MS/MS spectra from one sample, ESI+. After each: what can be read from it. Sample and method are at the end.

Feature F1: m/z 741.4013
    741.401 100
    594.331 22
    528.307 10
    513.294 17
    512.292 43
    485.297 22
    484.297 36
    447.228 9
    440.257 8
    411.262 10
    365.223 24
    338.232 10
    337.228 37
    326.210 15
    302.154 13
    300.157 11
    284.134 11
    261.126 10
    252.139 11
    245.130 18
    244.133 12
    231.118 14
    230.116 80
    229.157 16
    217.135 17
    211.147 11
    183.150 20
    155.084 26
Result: Tentatively CCC(C)C(NC(=O)C1CCCN1C(=O)CNC(=O)C1CCCN1C(=O)C(N)Cc1ccccc1)C(=O)N1CCCC1C(=O)NC(CC(N)=O)C(=O)O or a related isomer (C36H52N8O9, [M+H]+). This scan alone may not settle the call. RT 215 s.
Possible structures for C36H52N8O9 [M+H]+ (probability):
- 55% CCC(C)C(NC(=O)C1CCCN1C(=O)CNC(=O)C1CCCN1C(=O)C(N)Cc1ccccc1)C(=O)N1CCCC1C(=O)NC(CC(N)=O)C(=O)O
- 45% other

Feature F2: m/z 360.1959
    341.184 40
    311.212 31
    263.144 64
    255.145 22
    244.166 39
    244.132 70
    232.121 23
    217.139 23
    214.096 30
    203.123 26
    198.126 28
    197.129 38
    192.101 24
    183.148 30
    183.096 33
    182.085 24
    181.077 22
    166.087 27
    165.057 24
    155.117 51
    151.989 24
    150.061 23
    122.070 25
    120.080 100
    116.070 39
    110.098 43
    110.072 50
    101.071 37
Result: Low-mass fragments fit 116.070 C5H10NO2+, 110.098 C7H12N+, 101.071 C4H9N2O+. RT 216 s.

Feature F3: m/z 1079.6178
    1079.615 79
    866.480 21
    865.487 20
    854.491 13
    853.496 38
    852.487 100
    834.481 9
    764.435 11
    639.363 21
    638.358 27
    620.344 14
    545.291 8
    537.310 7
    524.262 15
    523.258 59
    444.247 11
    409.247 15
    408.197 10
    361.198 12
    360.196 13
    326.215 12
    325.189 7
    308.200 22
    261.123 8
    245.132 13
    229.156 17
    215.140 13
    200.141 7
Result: Likely formula C49H82N12O15 ([M+H]+, ion C49H83N12O15+). Class: Polypeptides. This scan alone may not settle the call. RT 220 s.
Possible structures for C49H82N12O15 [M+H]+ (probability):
- 28% CCC(C)C(NC(=O)C(N)CC(N)=O)C(=O)N1CCCC1C(=O)N1CCCC1C(=O)NC(CC(C)C)C(=O)NC(C(=O)NC(CCC(N)=O)C(=O)NC(C(=O)N1CCCC1C(=O)NC(C(=O)O)C(C)C)C(C)O)C(C)O
- 72% other

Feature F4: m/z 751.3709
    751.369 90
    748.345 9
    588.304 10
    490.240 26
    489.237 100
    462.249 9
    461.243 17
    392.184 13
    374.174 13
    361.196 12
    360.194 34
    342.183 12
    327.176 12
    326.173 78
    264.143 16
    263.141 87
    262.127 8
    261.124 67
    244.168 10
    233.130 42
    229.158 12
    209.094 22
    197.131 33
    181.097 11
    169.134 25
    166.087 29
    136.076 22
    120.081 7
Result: Peaks explained: 261.124 C14H17N2O3+, 209.094 C10H13N2O3+, 181.097 C9H13N2O2+, 169.134 C9H17N2O+, 166.087 C9H12NO2+, 136.076 C8H10NO+. [M+H]+ of C38H50N6O10; probably CC(C)C(NC(=O)C1CCCN1C(=O)C(N)Cc1ccc(O)cc1)C(=O)NC(CCC(=O)O)C(=O)N1CCCC1C(=O)NC(Cc1ccccc1)C(=O)O or a near isomer. RT 221 s.
Possible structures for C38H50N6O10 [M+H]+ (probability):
- 75% CC(C)C(NC(=O)C1CCCN1C(=O)C(N)Cc1ccc(O)cc1)C(=O)NC(CCC(=O)O)C(=O)N1CCCC1C(=O)NC(Cc1ccccc1)C(=O)O
- 25% other

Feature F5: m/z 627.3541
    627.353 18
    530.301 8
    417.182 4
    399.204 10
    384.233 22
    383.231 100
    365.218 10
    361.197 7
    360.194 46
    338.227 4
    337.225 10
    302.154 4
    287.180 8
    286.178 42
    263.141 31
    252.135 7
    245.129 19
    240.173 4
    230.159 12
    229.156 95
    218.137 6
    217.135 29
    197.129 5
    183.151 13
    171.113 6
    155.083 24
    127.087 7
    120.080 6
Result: Likely formula C32H46N6O7 ([M+H]+, ion C32H47N6O7+). Class: Polypeptides. This scan alone may not settle the call. RT 222 s.
Possible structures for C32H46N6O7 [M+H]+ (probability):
- 16% Isoleucine, L-prolyl-phenylalanyl-prolylglycyl-prolyl-, CCC(C)C(NC(=O)C1CCCN1C(=O)CNC(=O)C1CCCN1C(=O)C(Cc1ccccc1)NC(=O)C1CCCN1)C(=O)O
- 4% CC(C)CC(NC(=O)C1CCCN1C(=O)CNC(=O)C1CCCN1C(=O)C(N)Cc1ccccc1)C(=O)N1CCCC1C(=O)O (in silico)
- 80% other

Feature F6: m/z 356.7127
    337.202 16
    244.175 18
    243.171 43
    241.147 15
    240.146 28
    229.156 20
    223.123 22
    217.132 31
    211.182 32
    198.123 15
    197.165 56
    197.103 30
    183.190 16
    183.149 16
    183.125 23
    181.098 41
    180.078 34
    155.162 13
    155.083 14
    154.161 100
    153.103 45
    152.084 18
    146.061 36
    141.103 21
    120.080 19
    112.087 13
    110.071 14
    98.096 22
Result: Low-mass fragments fit 154.161 C10H20N+, 98.096 C6H12N+. RT 222 s.

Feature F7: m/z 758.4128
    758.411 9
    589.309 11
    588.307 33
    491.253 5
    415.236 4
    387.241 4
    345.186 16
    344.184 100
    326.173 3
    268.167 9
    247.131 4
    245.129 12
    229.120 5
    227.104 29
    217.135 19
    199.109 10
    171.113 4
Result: Fragments: 245.129 C14H17N2O2+, 217.135 C13H17N2O+, 199.109 C9H15N2O3+. Likely formula C37H55N7O10 ([M+H]+, ion C37H56N7O10+). Class: Carboxylic acids and derivatives. RT 222 s.
Possible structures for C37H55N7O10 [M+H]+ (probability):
- 22% CC(NC(=O)C(N)C(C)C)C(=O)N1CCCC1C(=O)NC(Cc1ccccc1)C(=O)N1CCCC1C(=O)NC(CCC(=O)O)C(=O)NC(C(=O)O)C(C)C (in silico)
- 78% other

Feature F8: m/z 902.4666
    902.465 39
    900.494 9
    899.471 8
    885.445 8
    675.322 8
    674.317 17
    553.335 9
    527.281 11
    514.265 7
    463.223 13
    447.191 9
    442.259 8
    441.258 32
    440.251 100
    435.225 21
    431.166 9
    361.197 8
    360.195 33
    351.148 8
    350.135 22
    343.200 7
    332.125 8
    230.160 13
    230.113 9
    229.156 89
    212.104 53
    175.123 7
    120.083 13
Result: Fragment formulas: 885.445 C42H61N8O13+, 229.156 C11H21N2O3+, 212.104 C9H14N3O3+, 175.123 C11H15N2+, 120.083 C8H10N+. Best ion formula, uncertain: C42H64N9O13+. RT 223 s.

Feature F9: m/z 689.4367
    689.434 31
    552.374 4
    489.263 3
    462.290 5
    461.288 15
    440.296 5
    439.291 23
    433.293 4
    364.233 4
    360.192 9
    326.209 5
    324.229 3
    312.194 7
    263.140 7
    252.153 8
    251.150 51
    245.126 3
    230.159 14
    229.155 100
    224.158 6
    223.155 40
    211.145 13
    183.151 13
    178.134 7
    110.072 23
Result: Tentatively CC(C)CC(NC(=O)C1CCCN1C(=O)C(CC(C)C)NC(=O)C1CCCN1C(=O)C(CC(C)C)NC(=O)C(N)Cc1cnc[nH]1)C(=O)O or a related isomer (C34H56N8O7, [M+H]+). RT 229 s.
Possible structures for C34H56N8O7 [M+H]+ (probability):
- 31% CC(C)CC(NC(=O)C1CCCN1C(=O)C(CC(C)C)NC(=O)C1CCCN1C(=O)C(CC(C)C)NC(=O)C(N)Cc1cnc[nH]1)C(=O)O
- 4% CC(C)CC(N)C(=O)NC(Cc1cnc[nH]1)C(=O)NC(CC(C)C)C(=O)N1CCCC1C(=O)NC(CC(C)C)C(=O)N1CCCC1C(=O)O
- 65% other

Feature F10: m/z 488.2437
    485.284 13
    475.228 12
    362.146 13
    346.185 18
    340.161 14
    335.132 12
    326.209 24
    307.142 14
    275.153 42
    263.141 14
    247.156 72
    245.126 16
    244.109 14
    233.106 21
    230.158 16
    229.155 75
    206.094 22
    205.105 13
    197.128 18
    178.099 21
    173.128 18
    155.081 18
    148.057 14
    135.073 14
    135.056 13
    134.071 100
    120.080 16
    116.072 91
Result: Low-mass fragments fit 116.072 C5H10NO2+. RT 230 s.

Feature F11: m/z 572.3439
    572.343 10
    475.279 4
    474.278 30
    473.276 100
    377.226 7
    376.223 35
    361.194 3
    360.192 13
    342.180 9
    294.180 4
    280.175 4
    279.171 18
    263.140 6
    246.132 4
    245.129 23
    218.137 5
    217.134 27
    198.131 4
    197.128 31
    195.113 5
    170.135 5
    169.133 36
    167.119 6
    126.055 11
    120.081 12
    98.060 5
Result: Main product ions: 473.276 C25H37N4O5+, 279.171 C15H23N2O3+, 245.129 C14H17N2O2+, 217.134 C13H17N2O+, 197.128 C10H17N2O2+, 169.133 C9H17N2O+. Tentatively CC(C)CC(NC(=O)C(Cc1ccccc1)NC(=O)C1CCCN1C(=O)C1CCCN1C(=O)C(N)C(C)C)C(=O)O or a related isomer (C30H45N5O6, [M+H]+). Class: Polypeptides. RT 234 s.
Possible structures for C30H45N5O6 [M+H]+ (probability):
- 55% CC(C)CC(NC(=O)C(Cc1ccccc1)NC(=O)C1CCCN1C(=O)C1CCCN1C(=O)C(N)C(C)C)C(=O)O
- 5% CCC(C)C(NC(=O)C(Cc1ccccc1)NC(=O)C1CCCN1C(=O)C1CCCN1C(=O)C(N)C(C)C)C(=O)O (in silico)
- 40% other

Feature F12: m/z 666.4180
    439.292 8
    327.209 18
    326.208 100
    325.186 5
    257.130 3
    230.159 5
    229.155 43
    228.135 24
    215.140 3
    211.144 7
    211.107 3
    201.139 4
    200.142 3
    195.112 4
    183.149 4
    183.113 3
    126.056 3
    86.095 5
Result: Assigned ions: 229.155 C11H21N2O3+, 228.135 C10H18N3O3+. Likely formula C32H55N7O8 ([M+H]+, ion C32H56N7O8+). Class: Polypeptides. RT 234 s.

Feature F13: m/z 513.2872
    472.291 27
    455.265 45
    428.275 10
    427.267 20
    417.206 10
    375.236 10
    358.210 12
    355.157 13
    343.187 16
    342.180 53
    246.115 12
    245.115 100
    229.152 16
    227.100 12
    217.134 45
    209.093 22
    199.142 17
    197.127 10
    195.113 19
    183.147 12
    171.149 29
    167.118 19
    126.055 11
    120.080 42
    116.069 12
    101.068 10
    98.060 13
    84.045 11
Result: Low-mass fragments fit 116.069 C5H10NO2+. RT 235 s.

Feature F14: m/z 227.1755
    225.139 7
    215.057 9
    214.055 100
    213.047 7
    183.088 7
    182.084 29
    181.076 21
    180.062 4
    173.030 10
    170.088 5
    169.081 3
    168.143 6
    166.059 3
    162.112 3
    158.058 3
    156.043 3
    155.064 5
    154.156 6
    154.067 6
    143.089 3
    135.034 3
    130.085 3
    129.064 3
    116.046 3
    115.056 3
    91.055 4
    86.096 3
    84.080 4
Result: Best ion formula, uncertain: C12H23N2O2+. Some main peaks are unassigned, so the spectrum may be mixed. RT 236 s.

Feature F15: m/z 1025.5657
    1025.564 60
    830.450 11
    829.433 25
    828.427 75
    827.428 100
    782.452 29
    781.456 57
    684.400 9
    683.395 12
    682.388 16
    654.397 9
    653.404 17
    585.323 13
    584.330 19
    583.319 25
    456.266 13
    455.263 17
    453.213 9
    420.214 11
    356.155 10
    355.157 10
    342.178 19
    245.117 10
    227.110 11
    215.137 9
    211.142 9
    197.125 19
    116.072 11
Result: Low-mass fragments fit 116.072 C5H10NO2+. RT 236 s.

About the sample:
Source given for the study: environmental samples
Instrument: maXis
Preparation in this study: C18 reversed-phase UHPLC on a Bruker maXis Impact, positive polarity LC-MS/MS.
Material: bacterial isolate
Setting: cave
Project: Cave Bacteria Metabolic Profiling
Accession: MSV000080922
